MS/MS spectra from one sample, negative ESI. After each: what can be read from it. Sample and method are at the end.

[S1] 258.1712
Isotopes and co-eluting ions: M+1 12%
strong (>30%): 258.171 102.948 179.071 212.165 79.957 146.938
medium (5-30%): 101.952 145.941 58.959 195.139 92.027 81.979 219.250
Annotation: Likely inorganic or metal-containing ion. It comes off at 525 s. Collision energy 35.

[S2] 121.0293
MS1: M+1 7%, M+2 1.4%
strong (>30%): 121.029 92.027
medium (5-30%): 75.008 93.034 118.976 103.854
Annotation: Tentatively 4-hydroxybenzaldehyde, O=Cc1ccc(O)cc1 or a related isomer (C7H6O2, [M-H]-). It comes off at 525 s. Collision energy 35.
Candidates for C7H6O2 [M-H]-, with the chance of each: 4-hydroxybenzaldehyde, O=Cc1ccc(O)cc1: 24% | 3-Hydroxybenzaldehyde, O=Cc1cccc(O)c1: 18% | 3-(hydroxymethylidene)cyclopenta-1,4-diene-1-carbaldehyde, O=CC1=CC(=CO)C=C1: 4% | not listed: 54%

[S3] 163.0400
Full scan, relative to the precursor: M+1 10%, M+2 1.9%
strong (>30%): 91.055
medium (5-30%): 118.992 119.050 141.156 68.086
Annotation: [M-H]- of C9H8O3, probably Phenylpyruvic acid, O=C(O)C(=O)Cc1ccccc1. It comes off at 525 s. Collision energy 35.
Candidates for C9H8O3 [M-H]-, with the chance of each: Phenylpyruvic acid, O=C(O)C(=O)Cc1ccccc1: 88% | not listed: 12%

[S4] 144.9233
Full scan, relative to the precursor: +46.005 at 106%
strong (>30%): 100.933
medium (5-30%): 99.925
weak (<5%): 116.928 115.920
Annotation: Likely inorganic or metal-containing ion. It comes off at 527 s. Collision energy 35.

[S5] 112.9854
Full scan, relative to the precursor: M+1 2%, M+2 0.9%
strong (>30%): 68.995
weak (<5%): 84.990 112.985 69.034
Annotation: [M-H]- of C2HF3O2, probably Trifluoroacetic acid, O=C(O)C(F)(F)F. It comes off at 528 s. Collision energy 35.
Candidates for C2HF3O2 [M-H]-, with the chance of each: Trifluoroacetic acid, O=C(O)C(F)(F)F: 81% | not listed: 19%

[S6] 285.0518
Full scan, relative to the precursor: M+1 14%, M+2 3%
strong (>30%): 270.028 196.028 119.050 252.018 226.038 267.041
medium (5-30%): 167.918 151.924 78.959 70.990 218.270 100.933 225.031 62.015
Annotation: Ion formula probably C14H9N2O5-. It comes off at 529 s. Collision energy 35.

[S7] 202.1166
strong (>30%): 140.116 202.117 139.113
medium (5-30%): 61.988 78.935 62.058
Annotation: Composition C10H17O4-; not identified further. The selected precursor is its M+1 isotope peak. The spectrum may be mixed. It comes off at 531 s. Collision energy 35.

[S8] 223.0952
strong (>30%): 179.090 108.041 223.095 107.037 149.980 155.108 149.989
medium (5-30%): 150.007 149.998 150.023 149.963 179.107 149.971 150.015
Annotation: Composition C10H16NaO4-; not identified further. This ion alone may not settle the call. Much of the strong signal is not assigned to this ion. The spectrum may be mixed. It comes off at 531 s. Collision energy 35.

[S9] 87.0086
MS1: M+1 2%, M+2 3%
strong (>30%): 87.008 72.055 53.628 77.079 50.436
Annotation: Composition C3H3O3-; not identified further. May be an in-source fragment. Much of the strong signal is not assigned to this ion. It comes off at 532 s. Collision energy 35.

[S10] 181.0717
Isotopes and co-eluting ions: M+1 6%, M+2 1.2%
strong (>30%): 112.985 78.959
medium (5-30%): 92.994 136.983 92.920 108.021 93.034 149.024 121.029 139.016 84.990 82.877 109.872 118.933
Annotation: Ion formula probably C6H13O6-. Much of the strong signal is not assigned to this ion. It comes off at 534 s. Collision energy 35.

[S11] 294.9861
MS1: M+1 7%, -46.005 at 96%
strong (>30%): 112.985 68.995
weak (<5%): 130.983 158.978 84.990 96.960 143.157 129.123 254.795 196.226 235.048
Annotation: Likely inorganic or metal-containing ion. It comes off at 534 s. Collision energy 35.

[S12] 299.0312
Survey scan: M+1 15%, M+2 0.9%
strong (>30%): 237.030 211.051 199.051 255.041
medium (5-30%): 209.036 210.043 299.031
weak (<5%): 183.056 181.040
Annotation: Tentatively Cinnabarinic acid, Nc1c(C(=O)O)c2nc3c(C(=O)O)cccc3oc-2cc1=O (C14H8N2O6, [M-H]-). It comes off at 537 s. Collision energy 35.
Candidates for C14H8N2O6 [M-H]-, with the chance of each: Cinnabarinic acid, Nc1c(C(=O)O)c2nc3c(C(=O)O)cccc3oc-2cc1=O: 51% | not listed: 49%

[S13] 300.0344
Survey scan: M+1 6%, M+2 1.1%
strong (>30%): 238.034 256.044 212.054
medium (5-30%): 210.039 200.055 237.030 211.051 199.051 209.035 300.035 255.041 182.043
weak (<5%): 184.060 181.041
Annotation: Composition C14H7N2O6-; not identified further. The selected precursor is its M+1 isotope peak. It comes off at 537 s. Collision energy 35.

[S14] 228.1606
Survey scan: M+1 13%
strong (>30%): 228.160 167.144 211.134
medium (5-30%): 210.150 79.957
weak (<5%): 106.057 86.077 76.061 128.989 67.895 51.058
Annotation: Composition C12H22NO3-; not identified further. A better scan would help confirm this. It comes off at 537 s. Collision energy 35.

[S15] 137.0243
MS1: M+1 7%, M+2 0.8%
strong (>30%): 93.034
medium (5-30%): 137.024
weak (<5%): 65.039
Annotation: C7H5O3-; most likely C7H6O3 as [M-H]-. No structure assigned. It comes off at 537 s. Collision energy 35.
Candidates for C7H6O3 [M-H]-, with the chance of each: Salicylic acid, O=C(O)c1ccccc1O: 48% | 4-Hydroxybenzoic acid, O=C(O)c1ccc(O)cc1: 9% | 7-oxabicyclo[4.1.0]hepta-2,4-diene-2-carboxylic acid, O=C(O)C1=CC=CC2OC12: 8% | not listed: 35%

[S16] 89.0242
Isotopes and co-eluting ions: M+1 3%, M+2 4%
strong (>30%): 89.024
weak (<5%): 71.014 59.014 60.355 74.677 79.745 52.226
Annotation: Tentatively Glyceraldehyde, O=CC(O)CO or a related isomer (C3H6O3, [M-H]-). It comes off at 539 s. Collision energy 35.

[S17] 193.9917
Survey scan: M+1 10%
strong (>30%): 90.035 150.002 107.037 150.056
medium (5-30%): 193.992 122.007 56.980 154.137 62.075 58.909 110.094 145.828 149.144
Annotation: Ion formula probably C8H4NO3S-. This ion alone may not settle the call. It comes off at 539 s. Collision energy 35.

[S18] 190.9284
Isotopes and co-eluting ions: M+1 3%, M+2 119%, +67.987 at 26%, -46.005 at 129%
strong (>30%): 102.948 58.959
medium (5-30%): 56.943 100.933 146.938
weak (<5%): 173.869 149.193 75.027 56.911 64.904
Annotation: Likely inorganic or metal-containing ion. It comes off at 540 s. Collision energy 35.

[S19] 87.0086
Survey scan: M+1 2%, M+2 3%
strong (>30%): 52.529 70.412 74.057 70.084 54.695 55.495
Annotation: Composition C3H3O3-; not identified further. May be an in-source fragment. Much of the strong signal is not assigned to this ion. It comes off at 540 s. Collision energy 35.

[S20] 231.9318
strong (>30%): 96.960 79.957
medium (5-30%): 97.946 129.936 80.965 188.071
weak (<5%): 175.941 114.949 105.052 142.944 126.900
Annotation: Likely inorganic or metal-containing ion. The spectrum may be mixed. It comes off at 541 s. Collision energy 35.

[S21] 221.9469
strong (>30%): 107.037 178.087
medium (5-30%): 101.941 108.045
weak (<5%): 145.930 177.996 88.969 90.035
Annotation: Likely inorganic or metal-containing ion. A better scan would help confirm this. The spectrum may be mixed. It comes off at 543 s. Collision energy 35.

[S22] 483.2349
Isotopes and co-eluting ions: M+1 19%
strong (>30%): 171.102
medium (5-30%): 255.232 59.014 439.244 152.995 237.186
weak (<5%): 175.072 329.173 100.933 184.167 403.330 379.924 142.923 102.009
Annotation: Formula candidates: C23H35N2O9-, score 0.69. The first would be C23H36N2O9 as [M-H]-. Mass differences fit CO2 to 439.244. It comes off at 545 s. Collision energy 35.

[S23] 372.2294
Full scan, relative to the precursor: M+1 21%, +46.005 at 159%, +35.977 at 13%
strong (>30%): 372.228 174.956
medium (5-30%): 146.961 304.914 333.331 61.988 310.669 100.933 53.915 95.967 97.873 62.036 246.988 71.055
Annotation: Ion formula probably C21H30N3O3-. This ion alone may not settle the call. It comes off at 545 s. Collision energy 35.

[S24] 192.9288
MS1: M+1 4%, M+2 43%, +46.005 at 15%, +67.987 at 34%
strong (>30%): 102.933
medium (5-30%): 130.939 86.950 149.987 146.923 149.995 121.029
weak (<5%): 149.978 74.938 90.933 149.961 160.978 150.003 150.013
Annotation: Likely inorganic or metal-containing ion. It comes off at 545 s. Collision energy 35.

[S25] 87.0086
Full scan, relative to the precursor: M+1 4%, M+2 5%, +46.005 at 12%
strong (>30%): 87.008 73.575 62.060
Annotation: Composition C3H3O3-; not identified further. May be an in-source fragment. Much of the strong signal is not assigned to this ion. It comes off at 547 s. Collision energy 35.

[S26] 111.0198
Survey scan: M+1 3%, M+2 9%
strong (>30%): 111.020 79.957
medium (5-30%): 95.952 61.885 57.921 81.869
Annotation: Likely inorganic or metal-containing ion. It comes off at 548 s. Collision energy 35.

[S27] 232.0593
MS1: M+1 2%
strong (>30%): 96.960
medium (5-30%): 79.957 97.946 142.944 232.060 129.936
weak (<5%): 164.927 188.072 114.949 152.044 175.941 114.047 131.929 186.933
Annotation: Likely inorganic or metal-containing ion. It comes off at 548 s. Collision energy 35.

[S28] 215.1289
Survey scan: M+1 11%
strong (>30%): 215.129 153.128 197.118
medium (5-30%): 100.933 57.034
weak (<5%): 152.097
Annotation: C11H19O4-; most likely C11H20O4 as [M-H]-. No structure assigned. It comes off at 549 s. Collision energy 35.
Candidates for C11H20O4 [M-H]-, with the chance of each: Undecanedioic acid, O=C(O)CCCCCCCCCC(=O)O: 30% | not listed: 70%

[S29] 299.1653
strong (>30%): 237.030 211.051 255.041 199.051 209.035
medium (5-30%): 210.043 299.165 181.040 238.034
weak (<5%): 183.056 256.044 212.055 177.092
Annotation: Ion formula probably C19H23O3-. Much of the strong signal is not assigned to this ion. The spectrum may be mixed. It comes off at 550 s. Collision energy 35.

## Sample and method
Organism or sample type: Homo sapiens
Acquired on: Thermo Fusion Tribrid Orbitrap
Sample: treatment: after FMT-AID; material: colon biopsy; clinical group: ulcerative colitis; chromatography: Reversed phase; ACQUITY UPLC CSH C18 (100 x 1 mm, 1.7 um); sample source: Biopsy; factor: Post-FMT
Study: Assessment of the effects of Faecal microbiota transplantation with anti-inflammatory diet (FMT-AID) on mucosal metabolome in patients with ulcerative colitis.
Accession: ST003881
